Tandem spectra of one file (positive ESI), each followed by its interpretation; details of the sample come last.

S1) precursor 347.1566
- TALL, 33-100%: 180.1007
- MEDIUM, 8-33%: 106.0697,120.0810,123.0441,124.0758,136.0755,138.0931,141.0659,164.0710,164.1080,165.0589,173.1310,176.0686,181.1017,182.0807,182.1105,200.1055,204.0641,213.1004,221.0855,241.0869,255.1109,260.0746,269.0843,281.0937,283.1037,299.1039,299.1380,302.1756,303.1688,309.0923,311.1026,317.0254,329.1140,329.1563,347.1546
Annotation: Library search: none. Formula: undetermined. Losses from the precursor: CO2 to 303.1688. Small ions: 138.0931 C8H12NO+. tR 256 s.

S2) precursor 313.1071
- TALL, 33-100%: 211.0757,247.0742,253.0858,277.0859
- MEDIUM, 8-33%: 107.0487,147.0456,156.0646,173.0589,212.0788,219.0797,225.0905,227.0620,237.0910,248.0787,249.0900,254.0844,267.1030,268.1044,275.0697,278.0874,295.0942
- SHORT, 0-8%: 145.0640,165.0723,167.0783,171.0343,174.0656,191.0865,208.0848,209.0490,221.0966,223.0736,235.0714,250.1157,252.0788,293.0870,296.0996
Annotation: Ion C18H17O5+, likely [M+H]+ of C18H16O5; structure open. (p = 0.75). tR 262 s.
Annotated peaks: 107.0487 C7H7O+; 145.0640 C10H9O+; 147.0456 C9H7O2+; 173.0589 C11H9O2+; 191.0865 C15H11+; 211.0757 C14H11O2+; 219.0797 C16H11O+ (C2H6O4 lost); 221.0966 C16H13O+ (C2H4O4 lost); 223.0736 C15H11O2+ (C3H6O3 lost); 225.0905 C15H13O2+ (C3H4O3 lost); 237.0910 C16H13O2+ (C2H4O3 lost); 247.0742 C17H11O2+ (CH6O3 lost); 249.0900 C17H13O2+ (CH2O2 + H2O lost); 253.0858 C16H13O3+ (C2H4O2 lost); 267.1030 C17H15O3+ (CH2O2 lost); 277.0859 C18H13O3+ (2 H2O lost); 295.0942 C18H15O4+ (H2O lost)

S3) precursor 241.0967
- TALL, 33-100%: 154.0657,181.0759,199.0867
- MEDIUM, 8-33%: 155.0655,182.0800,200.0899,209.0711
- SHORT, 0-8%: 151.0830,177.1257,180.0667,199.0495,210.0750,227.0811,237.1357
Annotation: Ion C14H13N2O2+, likely [M+H]+ of C14H12N2O2; structure open. A better scan would help confirm this. (p = 0.77). tR 262 s.
Annotated peaks: 154.0657 C11H8N+ (C3H5NO2 lost); 181.0759 C12H9N2+ (C2H4O2 lost); 199.0495 C11H7N2O2+ (C3H6 lost); 199.0867 C12H11N2O+ (C2H2O lost); 209.0711 C13H9N2O+ (CH4O lost)

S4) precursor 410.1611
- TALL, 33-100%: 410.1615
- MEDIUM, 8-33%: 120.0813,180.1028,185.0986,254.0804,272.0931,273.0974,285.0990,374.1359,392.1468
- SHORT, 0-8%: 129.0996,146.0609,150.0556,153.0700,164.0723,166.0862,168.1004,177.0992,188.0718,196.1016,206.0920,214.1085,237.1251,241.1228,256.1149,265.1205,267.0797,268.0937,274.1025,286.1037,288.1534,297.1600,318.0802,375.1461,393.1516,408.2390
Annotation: Best ion formula, uncertain: C23H24NO6+. A better scan would help confirm this. (p = 0.73). tR 265 s.
Annotated peaks: 120.0813 C8H10N+; 146.0609 C9H8NO+; 150.0556 C8H8NO2+; 153.0700 C12H9+; 164.0723 C9H10NO2+; 166.0862 C9H12NO2+; 168.1004 C9H14NO2+; 188.0718 C11H10NO2+; 214.1085 C10H16NO4+; 237.1251 C17H17O+; 241.1228 C16H17O2+; 254.0804 C15H12NO3+; 256.1149 C19H14N+; 265.1205 C18H17O2+; 267.0797 C20H11O+; 272.0931 C15H14NO4+; 374.1359 C23H20NO4+ (2 H2O lost); 392.1468 C23H22NO5+ (H2O lost); 410.1615 C23H24NO6+ precursor

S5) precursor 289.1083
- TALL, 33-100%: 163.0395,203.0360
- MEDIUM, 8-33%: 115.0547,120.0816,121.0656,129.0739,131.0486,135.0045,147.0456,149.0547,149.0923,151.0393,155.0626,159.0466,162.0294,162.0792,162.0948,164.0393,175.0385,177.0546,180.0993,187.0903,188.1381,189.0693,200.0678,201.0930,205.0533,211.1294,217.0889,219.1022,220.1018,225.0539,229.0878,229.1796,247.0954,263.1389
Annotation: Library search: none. Formula: undetermined. Losses from the precursor: C2H4O2 to 229.0878. Small ions: 115.0547 C9H7+. tR 267 s.

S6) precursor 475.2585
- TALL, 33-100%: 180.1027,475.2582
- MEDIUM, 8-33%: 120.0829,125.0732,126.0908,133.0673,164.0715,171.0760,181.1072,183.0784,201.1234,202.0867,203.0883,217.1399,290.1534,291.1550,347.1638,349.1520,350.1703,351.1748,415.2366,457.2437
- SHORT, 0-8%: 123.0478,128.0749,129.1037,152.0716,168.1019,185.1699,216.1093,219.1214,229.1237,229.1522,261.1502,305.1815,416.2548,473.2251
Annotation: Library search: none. Formula: undetermined. Losses from the precursor: C2H4O2 to 415.2366. tR 268 s.

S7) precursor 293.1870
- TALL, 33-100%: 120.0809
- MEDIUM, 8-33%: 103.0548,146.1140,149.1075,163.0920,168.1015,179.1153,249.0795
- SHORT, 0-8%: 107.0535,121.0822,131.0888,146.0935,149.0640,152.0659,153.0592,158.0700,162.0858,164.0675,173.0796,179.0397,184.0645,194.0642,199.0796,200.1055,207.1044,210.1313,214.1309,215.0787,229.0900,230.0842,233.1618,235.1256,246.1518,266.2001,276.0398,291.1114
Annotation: Ion C16H25N2O3+, likely [M+H]+ of C16H24N2O3; structure open. (p = 0.84). tR 269 s.
Annotated peaks: 103.0548 C8H7+; 120.0809 C8H10N+; 149.1075 C9H13N2+; 168.1015 C9H14NO2+; 200.1055 C13H14NO+ (C3H11NO2 lost); 246.1518 C15H20NO2+ (CH5NO lost)

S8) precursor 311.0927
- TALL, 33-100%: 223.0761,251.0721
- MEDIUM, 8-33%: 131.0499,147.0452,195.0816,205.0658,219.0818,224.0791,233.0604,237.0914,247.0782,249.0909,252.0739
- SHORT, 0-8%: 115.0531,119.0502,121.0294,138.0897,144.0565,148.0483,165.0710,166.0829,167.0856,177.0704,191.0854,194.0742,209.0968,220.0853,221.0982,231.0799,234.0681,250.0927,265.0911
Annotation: Composition C18H15O5+; not identified further. A better scan would help confirm this. (p = 0.95). tR 275 s.
Annotated peaks: 115.0531 C9H7+; 119.0502 C8H7O+; 131.0499 C9H7O+; 147.0452 C9H7O2+; 167.0856 C13H11+; 177.0704 C14H9+; 191.0854 C15H11+; 195.0816 C14H11O+; 205.0658 C15H9O+; 209.0968 C15H13O+; 219.0818 C16H11O+ (C2H4O4 lost); 221.0982 C16H13O+ (C2H2O4 lost); 223.0761 C15H11O2+ (C3H4O3 lost); 231.0799 C17H11O+ (CH4O4 lost); 233.0604 C16H9O2+ (C2H6O3 lost); 237.0914 C16H13O2+ (C2H2O3 lost); 247.0782 C17H11O2+ (CH2O2 + H2O lost); 249.0909 C17H13O2+ (CH2O3 lost); 251.0721 C16H11O3+ (C2H4O2 lost)

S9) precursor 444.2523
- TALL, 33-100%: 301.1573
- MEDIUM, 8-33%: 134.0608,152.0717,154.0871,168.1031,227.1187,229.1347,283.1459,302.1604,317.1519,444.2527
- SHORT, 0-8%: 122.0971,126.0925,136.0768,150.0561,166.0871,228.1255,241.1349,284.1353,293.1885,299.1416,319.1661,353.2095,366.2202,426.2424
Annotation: Ion C24H34N3O5+, likely [M+H]+ of C24H33N3O5; structure open. Likely class: Tetrapyrroles and derivatives. (p = 0.90). tR 277 s.
Annotated peaks: 134.0608 C8H8NO+; 150.0561 C8H8NO2+; 152.0717 C8H10NO2+; 154.0871 C8H12NO2+; 166.0871 C9H12NO2+; 168.1031 C9H14NO2+; 227.1187 C14H15N2O+; 229.1347 C14H17N2O+; 241.1349 C15H17N2O+; 426.2424 C24H32N3O4+ (H2O lost); 444.2527 C24H34N3O5+ precursor

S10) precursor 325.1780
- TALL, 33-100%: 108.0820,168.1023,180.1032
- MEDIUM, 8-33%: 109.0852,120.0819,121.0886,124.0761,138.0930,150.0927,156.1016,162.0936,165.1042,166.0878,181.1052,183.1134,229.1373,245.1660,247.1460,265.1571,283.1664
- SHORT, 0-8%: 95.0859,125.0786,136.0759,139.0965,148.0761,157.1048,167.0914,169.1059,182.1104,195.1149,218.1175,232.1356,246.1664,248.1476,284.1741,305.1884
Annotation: Best ion formula, uncertain: C16H25N2O5+. (p = 0.81). tR 278 s.
Annotated peaks: 95.0859 C7H11+; 108.0820 C7H10N+; 120.0819 C8H10N+; 124.0761 C7H10NO+; 136.0759 C8H10NO+; 138.0930 C8H12NO+; 148.0761 C9H10NO+; 150.0927 C9H12NO+; 156.1016 C8H14NO2+; 165.1042 C9H13N2O+; 166.0878 C9H12NO2+; 168.1023 C9H14NO2+; 183.1134 C9H15N2O2+; 232.1356 C14H18NO2+ (C2H7NO3 lost); 245.1660 C15H21N2O+ (CH4O4 lost); 247.1460 C14H19N2O2+ (C2H6O3 lost); 265.1571 C14H21N2O3+ (C2H4O2 lost); 283.1664 C14H23N2O4+ (C2H2O lost)

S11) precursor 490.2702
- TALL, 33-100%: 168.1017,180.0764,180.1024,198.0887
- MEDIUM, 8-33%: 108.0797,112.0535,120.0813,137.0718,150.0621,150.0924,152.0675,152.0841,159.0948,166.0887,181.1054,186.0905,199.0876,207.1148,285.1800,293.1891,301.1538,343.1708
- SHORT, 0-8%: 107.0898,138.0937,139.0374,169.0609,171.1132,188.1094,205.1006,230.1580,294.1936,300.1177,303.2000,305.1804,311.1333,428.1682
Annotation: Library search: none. Formula candidates: C27H41NO5P+, score 0.12. tR 280 s.

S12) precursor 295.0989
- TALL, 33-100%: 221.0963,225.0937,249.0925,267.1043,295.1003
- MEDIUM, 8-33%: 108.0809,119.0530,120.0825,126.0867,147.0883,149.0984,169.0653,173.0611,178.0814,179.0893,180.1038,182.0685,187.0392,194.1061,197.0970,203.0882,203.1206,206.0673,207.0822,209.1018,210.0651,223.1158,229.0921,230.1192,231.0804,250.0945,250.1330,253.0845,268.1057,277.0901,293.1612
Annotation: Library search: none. Formula: undetermined. Losses from the precursor: H2O to 277.0901, CO to 267.1043, CH2O2 to 249.0925. tR 282 s.

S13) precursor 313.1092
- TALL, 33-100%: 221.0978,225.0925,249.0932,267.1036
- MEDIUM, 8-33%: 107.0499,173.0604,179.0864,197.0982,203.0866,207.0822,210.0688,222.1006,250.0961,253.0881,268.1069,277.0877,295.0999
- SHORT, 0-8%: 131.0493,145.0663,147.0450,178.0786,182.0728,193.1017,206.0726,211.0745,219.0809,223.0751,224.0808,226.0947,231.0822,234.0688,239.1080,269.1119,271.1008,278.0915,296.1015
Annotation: Ion C18H17O5+, likely [M+H]+ of C18H16O5; structure open. (p = 0.90). tR 283 s.
Annotated peaks: 107.0499 C7H7O+; 131.0493 C9H7O+; 145.0663 C10H9O+; 173.0604 C11H9O2+; 179.0864 C14H11+; 193.1017 C15H13+; 197.0982 C14H13O+; 203.0866 C16H11+; 207.0822 C15H11O+; 221.0978 C16H13O+ (C2H4O4 lost); 223.0751 C15H11O2+ (C3H6O3 lost); 225.0925 C15H13O2+ (C3H4O3 lost); 231.0822 C17H11O+ (CH6O4 lost); 239.1080 C16H15O2+ (C2H2O3 lost); 249.0932 C17H13O2+ (CH2O2 + H2O lost); 253.0881 C16H13O3+ (C2H4O2 lost); 267.1036 C17H15O3+ (CH2O2 lost); 277.0877 C18H13O3+ (2 H2O lost); 295.0999 C18H15O4+ (H2O lost)

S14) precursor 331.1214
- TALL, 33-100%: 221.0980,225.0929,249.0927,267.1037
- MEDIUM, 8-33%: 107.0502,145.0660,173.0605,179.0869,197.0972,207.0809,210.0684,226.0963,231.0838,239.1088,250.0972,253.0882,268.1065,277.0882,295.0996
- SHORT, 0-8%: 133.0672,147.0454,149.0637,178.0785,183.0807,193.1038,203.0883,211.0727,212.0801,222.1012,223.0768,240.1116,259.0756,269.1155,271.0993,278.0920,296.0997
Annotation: Best ion formula, uncertain: C18H19O6+. Another ion of the same compound would help confirm this. (p = 0.75). tR 285 s.
Annotated peaks: 107.0502 C7H7O+; 145.0660 C10H9O+; 173.0605 C11H9O2+; 179.0869 C14H11+; 183.0807 C13H11O+; 197.0972 C14H13O+; 207.0809 C15H11O+; 221.0980 C16H13O+; 223.0768 C15H11O2+; 225.0929 C15H13O2+; 231.0838 C10H15O6+; 239.1088 C16H15O2+ (C2H4O4 lost); 249.0927 C17H13O2+ (CH6O4 lost); 253.0882 C16H13O3+ (C2H6O3 lost); 267.1037 C17H15O3+ (CH2O2 + H2O lost); 271.0993 C16H15O4+ (C2H4O2 lost); 277.0882 C18H13O3+ (3 H2O lost); 295.0996 C18H15O4+ (2 H2O lost)

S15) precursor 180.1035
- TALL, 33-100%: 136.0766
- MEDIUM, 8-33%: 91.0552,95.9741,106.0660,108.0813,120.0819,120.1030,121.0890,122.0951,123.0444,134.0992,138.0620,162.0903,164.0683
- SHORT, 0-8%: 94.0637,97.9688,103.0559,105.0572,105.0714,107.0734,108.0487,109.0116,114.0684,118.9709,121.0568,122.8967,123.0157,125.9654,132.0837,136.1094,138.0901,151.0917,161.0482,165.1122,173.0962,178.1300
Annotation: Ion C10H14NO2+, likely [M+H]+ of C10H13NO2; structure open. (p = 0.83). tR 285 s.
Annotated peaks: 91.0552 C7H7+ (C3H7NO2 lost); 94.0637 C6H8N+ (C4H6O2 lost); 103.0559 C8H7+ (C2H7NO2 lost); 105.0714 C8H9+ (C2H5NO2 lost); 106.0660 C7H8N+ (C3H6O2 lost); 108.0813 C7H10N+ (C3H4O2 lost); 120.0819 C8H10N+ (C2H4O2 lost); 122.0951 C8H12N+ (C2H2O2 lost); 123.0444 C7H7O2+ (C3H7N lost); 136.0766 C8H10NO+ (C2H4O lost); 138.0901 C8H12NO+ (C2H2O lost); 162.0903 C10H12NO+ (H2O lost)

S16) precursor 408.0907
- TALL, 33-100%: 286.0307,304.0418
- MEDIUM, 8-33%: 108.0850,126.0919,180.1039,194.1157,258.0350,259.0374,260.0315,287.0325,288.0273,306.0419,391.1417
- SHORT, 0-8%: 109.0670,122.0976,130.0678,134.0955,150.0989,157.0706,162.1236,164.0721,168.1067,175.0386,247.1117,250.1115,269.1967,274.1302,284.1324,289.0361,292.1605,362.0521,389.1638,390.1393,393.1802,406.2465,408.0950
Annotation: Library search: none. Formula: undetermined. Small ions: 122.0976 C8H12N+. tR 294 s.

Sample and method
Sample origin: Homo sapiens
Mass spectrometer: maXis
Study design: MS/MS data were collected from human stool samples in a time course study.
Material: stool
Method: maXis instrument, MS/MS
Data set: Human Stool Study from Human Stool
